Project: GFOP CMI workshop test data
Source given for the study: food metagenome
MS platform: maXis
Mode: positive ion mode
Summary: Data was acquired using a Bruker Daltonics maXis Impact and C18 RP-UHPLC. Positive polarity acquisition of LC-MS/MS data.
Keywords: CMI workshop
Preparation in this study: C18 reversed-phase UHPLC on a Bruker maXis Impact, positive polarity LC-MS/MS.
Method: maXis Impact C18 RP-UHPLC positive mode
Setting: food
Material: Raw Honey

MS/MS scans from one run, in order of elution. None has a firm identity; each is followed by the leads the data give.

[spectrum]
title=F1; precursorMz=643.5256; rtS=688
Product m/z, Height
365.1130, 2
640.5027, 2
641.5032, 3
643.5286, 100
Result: Reads as inorganic or metal-containing ion. (p = 0.80)

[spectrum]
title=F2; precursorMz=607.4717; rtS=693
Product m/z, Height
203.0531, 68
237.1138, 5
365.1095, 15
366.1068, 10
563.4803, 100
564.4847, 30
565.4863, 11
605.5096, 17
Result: Precursor loses CO2 to 563.4803. Formula candidates: C32H67N2O6S+ (51% of fragment height). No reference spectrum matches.

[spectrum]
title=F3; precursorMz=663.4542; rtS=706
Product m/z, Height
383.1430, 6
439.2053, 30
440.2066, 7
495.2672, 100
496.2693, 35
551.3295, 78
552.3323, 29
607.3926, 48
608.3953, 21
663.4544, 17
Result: Composition C42H64O4P+; not identified further.
